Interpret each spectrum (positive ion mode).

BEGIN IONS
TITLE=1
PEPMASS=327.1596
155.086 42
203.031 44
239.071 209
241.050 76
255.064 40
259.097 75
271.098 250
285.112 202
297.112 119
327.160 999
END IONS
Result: Likely formula C20H22O4 ([M+H]+, ion C20H23O4+). It comes off at 5.5 min.
Annotated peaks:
155.086 = C12H11+ (C8H12O4 lost)
239.071 = C15H11O3+ (C5H12O lost)
241.050 = C14H9O4+ (C6H14 lost)
259.097 = C15H15O4+ (C5H8 lost)
285.112 = C17H17O4+ (C3H6 lost)
297.112 = C18H17O4+ (C2H6 lost)
327.160 = C20H23O4+ (precursor)
Possible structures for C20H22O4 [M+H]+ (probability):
Dentatin, C=CC(C)(C)c1c2c(c(OC)c3ccc(=O)oc13)C=CC(C)(C)O2 (0.29)
C=CC(C)(C)c1c(OC)c2c(c3ccc(=O)oc13)OC(C)(C)C=C2 (0.17)
something else (0.54)

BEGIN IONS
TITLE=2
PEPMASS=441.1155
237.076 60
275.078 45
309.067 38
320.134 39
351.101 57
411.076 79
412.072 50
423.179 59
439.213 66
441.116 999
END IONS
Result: Ion formula probably C21H22NaO9+. It comes off at 5.7 min.

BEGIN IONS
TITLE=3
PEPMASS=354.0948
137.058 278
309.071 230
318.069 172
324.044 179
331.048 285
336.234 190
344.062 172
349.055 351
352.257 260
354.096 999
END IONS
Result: Composition C17H17NNaO6+; not identified further. Another ion of the same compound would help confirm this. Much of the strong signal is not assigned to this ion. It comes off at 5.1 min.

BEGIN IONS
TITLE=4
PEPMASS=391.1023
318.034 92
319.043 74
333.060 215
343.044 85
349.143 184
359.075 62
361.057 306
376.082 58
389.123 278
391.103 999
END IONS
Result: Likely formula C19H18O9 ([M+H]+, ion C19H19O9+). It comes off at 5.2 min.

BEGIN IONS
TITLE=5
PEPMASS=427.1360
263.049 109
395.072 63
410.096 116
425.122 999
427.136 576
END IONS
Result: Composition C21H24NaO8+; not identified further. A better scan would help confirm this. It comes off at 5.1 min.

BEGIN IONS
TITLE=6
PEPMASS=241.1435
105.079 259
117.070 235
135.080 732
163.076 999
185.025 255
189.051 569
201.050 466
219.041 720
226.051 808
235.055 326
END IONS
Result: Composition C13H21O4+; not identified further. Much of the strong signal is not assigned to this ion. It comes off at 5.6 min.

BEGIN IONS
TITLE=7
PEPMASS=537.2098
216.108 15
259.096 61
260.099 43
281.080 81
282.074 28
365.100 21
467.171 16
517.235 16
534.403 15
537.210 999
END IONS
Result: Ion formula probably C28H34NaO9+. A better scan would help confirm this. It comes off at 5.3 min.

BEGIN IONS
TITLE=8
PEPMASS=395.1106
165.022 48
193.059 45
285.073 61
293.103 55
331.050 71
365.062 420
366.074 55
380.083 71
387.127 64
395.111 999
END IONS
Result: Likely formula C20H20O7 ([M+Na]+, ion C20H20NaO7+). It comes off at 5.7 min.

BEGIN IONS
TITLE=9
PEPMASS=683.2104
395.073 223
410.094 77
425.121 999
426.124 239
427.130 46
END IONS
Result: Formula: undetermined. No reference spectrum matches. It comes off at 5.2 min.

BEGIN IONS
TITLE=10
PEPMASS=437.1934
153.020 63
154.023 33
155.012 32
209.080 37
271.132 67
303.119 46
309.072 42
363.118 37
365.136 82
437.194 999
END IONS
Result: Ion formula probably C24H30NaO6+. A better scan would help confirm this. It comes off at 5.7 min.

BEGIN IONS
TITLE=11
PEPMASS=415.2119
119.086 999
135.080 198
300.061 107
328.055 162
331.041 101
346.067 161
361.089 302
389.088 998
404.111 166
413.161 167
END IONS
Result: Composition C24H31O6+; not identified further. Much of the strong signal is not assigned to this ion. It comes off at 5.7 min.

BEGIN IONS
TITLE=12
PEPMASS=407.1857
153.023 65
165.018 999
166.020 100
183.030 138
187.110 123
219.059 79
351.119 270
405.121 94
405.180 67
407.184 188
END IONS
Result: Likely formula C25H26O5 ([M+H]+, ion C25H27O5+). It comes off at 5.7 min.
Annotated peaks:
165.018 = C8H5O4+
Possible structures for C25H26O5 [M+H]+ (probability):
Euchrenone A10, CC(C)=CCc1c(O)cc(O)c2c1OC(c1ccc3c(c1)C=CC(C)(C)O3)CC2=O (0.14)
CC(C)=CCc1c(O)cc2c(c1O)C(=O)CC(c1ccc3c(c1)C=CC(C)(C)O3)O2 (0.07)
something else (0.79)

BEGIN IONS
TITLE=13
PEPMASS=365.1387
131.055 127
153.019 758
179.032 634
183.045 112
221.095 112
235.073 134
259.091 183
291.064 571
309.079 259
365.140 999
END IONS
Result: Likely formula C22H20O5 ([M+H]+, ion C22H21O5+). It comes off at 5.7 min.

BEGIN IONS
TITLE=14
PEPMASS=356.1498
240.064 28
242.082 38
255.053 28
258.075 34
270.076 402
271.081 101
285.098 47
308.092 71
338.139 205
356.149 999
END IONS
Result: Tentatively Marshmine, C=C(C)C(O)Cc1c(OC)cc(O)c2c(=O)c3cccc(O)c3n(C)c12 or a related isomer (C20H21NO5, [M+H]+). It comes off at 5.2 min.
Annotated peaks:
242.082 = C14H12NO3+ (C6H10O2 lost)
270.076 = C15H12NO4+ (C5H10O lost)
308.092 = C18H14NO4+ (C2H8O lost)
338.139 = C20H20NO4+ (H2O lost)
356.149 = C20H22NO5+ (precursor)
Possible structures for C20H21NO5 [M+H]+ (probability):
Marshmine, C=C(C)C(O)Cc1c(OC)cc(O)c2c(=O)c3cccc(O)c3n(C)c12 (0.34)
COc1cc2c(c3c(=O)c4cccc(O)c4n(C)c13)OC(C)(C)C(O)C2 (in silico) (0.03)
something else (0.63)

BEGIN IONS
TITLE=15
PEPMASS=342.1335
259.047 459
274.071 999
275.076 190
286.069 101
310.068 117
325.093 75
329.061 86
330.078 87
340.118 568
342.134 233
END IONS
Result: Likely formula C19H19NO5 ([M+H]+, ion C19H20NO5+). A better scan would help confirm this. It comes off at 5.1 min.
Annotated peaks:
259.047 = C13H9NO5+•
274.071 = C14H12NO5+ (C5H8 lost)
342.134 = C19H20NO5+ (precursor)

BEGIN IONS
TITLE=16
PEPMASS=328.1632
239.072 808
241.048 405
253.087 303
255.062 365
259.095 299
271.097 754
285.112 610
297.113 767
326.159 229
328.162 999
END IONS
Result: Composition C20H23O4+; not identified further. What was isolated is the M+1 isotope of that ion. It comes off at 5.5 min.

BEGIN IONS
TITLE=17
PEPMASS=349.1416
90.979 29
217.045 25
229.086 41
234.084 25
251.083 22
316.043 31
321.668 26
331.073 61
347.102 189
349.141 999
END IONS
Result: Ion formula probably C20H22NaO4+. Another ion of the same compound would help confirm this. It comes off at 5.1 min.

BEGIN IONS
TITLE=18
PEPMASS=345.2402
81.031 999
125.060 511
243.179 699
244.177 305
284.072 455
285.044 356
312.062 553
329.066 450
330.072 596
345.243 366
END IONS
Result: Ion formula probably C20H34NaO3+. A better scan would help confirm this. It comes off at 5.2 min.

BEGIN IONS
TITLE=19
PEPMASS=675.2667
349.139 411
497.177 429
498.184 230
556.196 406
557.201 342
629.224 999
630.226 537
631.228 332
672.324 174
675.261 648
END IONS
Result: Mass differences fit C2H6O to 629.224. Formula: undetermined. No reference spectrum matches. It comes off at 5.4 min.

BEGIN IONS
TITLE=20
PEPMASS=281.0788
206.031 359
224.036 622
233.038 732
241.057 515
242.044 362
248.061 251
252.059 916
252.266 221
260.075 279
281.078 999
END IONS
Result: Ion formula probably C15H14NaO4+. A better scan would help confirm this. Much of the strong signal is not assigned to this ion. It comes off at 5.2 min.

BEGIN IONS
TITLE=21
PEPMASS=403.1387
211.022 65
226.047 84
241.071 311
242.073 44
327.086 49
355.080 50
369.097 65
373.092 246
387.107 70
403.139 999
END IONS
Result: Tentatively Nobiletin, COc1ccc(-c2cc(=O)c3c(OC)c(OC)c(OC)c(OC)c3o2)cc1OC or a related isomer (C21H22O8, [M+H]+). It comes off at 5.1 min.
Annotated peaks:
226.047 = C10H10O6+•
241.071 = C11H13O6+ (C10H10O2 lost)
327.086 = C18H15O6+ (C3H8O2 lost)
355.080 = C19H15O7+ (C2H8O lost)
369.097 = C20H17O7+ (CH6O lost)
373.092 = C19H17O8+ (C2H6 lost)
387.107 = C20H19O8+ (CH4 lost)
403.139 = C21H23O8+ (precursor)
Possible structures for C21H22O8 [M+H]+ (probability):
Nobiletin, COc1ccc(-c2cc(=O)c3c(OC)c(OC)c(OC)c(OC)c3o2)cc1OC (0.11)
2-(2,6-dimethoxyphenyl)-5,6,7,8-tetramethoxychromen-4-one, COc1cccc(OC)c1-c1cc(=O)c2c(OC)c(OC)c(OC)c(OC)c2o1 (0.09)
something else (0.80)

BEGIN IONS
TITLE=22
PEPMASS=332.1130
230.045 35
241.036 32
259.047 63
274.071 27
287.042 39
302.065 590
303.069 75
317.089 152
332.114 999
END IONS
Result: Tentatively Citibrasine, COc1c(OC)c(OC)c2c(c1O)c(=O)c1cccc(O)c1n2C or a related isomer (C17H17NO6, [M+H]+). Class: Quinolines and derivatives. It comes off at 5.1 min.
Annotated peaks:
230.045 = C12H8NO4+ (C5H10O2 lost)
259.047 = C13H9NO5+•
274.071 = C14H12NO5+ (C3H6O lost)
302.065 = C15H12NO6+ (C2H6 lost)
317.089 = C16H15NO6+•
332.114 = C17H18NO6+ (precursor)
Possible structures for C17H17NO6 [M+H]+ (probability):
Citibrasine, COc1c(OC)c(OC)c2c(c1O)c(=O)c1cccc(O)c1n2C (0.19)
something else (0.81)

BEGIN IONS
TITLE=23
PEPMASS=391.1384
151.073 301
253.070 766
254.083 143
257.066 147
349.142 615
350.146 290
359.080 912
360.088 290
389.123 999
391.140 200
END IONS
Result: Ion formula probably C20H23O8+. A better scan would help confirm this. Much of the strong signal is not assigned to this ion. It comes off at 5.0 min.

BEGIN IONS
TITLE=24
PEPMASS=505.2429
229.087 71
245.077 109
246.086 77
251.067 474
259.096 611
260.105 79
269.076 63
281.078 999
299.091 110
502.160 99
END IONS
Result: Composition C27H37O9+; not identified further. A better scan would help confirm this. Much of the strong signal is not assigned to this ion. It comes off at 5.1 min.

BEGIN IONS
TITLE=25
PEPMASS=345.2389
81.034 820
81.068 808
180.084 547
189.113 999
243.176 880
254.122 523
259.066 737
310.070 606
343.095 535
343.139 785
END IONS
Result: Ion formula probably C20H34NaO3+. A better scan would help confirm this. Much of the strong signal is not assigned to this ion. It comes off at 5.8 min.

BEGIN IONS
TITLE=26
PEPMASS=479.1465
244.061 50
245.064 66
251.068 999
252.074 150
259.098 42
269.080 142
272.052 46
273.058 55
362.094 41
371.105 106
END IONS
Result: Composition C28H24NaO6+; not identified further. A better scan would help confirm this. It comes off at 5.4 min.
Annotated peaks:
251.068 = C14H12NaO3+
371.105 = C25H16NaO2+ (C3H8O4 lost)

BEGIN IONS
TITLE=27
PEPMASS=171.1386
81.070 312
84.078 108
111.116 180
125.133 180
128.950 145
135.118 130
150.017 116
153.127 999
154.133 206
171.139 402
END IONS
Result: Likely formula C10H18O2 ([M+H]+, ion C10H19O2+). It comes off at 5.4 min.
Annotated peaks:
81.070 = C6H9+ (C4H10O2 lost)
111.116 = C8H15+ (C2H4O2 lost)
125.133 = C9H17+ (CH2O2 lost)
153.127 = C10H17O+ (H2O lost)
171.139 = C10H19O2+ (precursor)

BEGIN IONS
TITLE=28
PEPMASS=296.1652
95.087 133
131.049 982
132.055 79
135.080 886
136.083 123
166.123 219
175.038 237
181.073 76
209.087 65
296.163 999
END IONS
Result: Likely formula C19H21NO2 ([M+H]+, ion C19H22NO2+). It comes off at 5.7 min.
Annotated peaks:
131.049 = C9H7O+ (C10H15NO lost)
135.080 = C9H11O+ (C10H11NO lost)
166.123 = C10H16NO+ (C9H6O lost)
296.163 = C19H22NO2+ (precursor)
Possible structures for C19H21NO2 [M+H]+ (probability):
Herclavine, COc1ccc(CCN(C)C(=O)C=Cc2ccccc2)cc1 (0.38)
CC(NC(=O)C=Cc1ccccc1)=C1C(=O)CC2C1C2(C)C (0.12)
something else (0.50)

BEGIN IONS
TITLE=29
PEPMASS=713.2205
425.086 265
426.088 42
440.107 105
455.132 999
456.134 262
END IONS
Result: Formula candidates: C32H42O16P+ (97% of fragment height); C37H38NaO13+ (97% of fragment height). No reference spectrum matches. It comes off at 5.5 min.

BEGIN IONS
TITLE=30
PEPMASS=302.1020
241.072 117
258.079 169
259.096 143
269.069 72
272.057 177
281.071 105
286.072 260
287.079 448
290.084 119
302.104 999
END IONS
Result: Ion formula probably C16H16NO5+. It comes off at 5.4 min.

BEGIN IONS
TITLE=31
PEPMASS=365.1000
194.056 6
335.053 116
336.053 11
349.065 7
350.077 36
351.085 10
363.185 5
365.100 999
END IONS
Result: Tentatively 6-Demethoxytangeretin, COc1ccc(-c2cc(=O)c3c(OC)cc(OC)c(OC)c3o2)cc1 or a related isomer (C19H18O6, [M+Na]+). It comes off at 5.3 min.
Annotated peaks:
335.053 = C17H12NaO6+ (C2H6 lost)
350.077 = C18H15NaO6+•
351.085 = C18H16NaO6+ (CH2 lost)
365.100 = C19H18NaO6+ (precursor)
Possible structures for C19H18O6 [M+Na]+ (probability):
Scutellarein tetramethyl ether, COc1ccc(-c2cc(=O)c3c(OC)c(OC)c(OC)cc3o2)cc1 (0.30)
6-Demethoxytangeretin, COc1ccc(-c2cc(=O)c3c(OC)cc(OC)c(OC)c3o2)cc1 (0.07)
something else (0.63)

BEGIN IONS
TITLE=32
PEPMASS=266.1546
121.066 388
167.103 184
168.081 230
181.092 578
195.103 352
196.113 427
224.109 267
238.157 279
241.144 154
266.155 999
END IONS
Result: Ion formula probably C18H20NO+. It comes off at 5.8 min.

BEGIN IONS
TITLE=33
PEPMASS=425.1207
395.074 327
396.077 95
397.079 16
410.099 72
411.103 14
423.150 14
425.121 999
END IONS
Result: Likely formula C21H22O8 ([M+Na]+, ion C21H22NaO8+). A better scan would help confirm this. It comes off at 5.2 min.
Annotated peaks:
395.074 = C19H16NaO8+ (C2H6 lost)
425.121 = C21H22NaO8+ (precursor)

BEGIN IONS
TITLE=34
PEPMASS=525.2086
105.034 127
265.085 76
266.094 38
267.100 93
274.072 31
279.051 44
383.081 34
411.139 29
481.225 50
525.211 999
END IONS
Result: Likely formula C27H34O9 ([M+Na]+, ion C27H34NaO9+). Another ion of the same compound would help confirm this. It comes off at 5.2 min.
Annotated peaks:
105.034 = C7H5O+
265.085 = C17H13O3+
266.094 = C17H14O3+•
267.100 = C15H16NaO3+
279.051 = C13H11O7+
525.211 = C27H34NaO9+ (precursor)

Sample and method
Organism: Citrus sinensis
Acquired on: maXis 4G
Preparation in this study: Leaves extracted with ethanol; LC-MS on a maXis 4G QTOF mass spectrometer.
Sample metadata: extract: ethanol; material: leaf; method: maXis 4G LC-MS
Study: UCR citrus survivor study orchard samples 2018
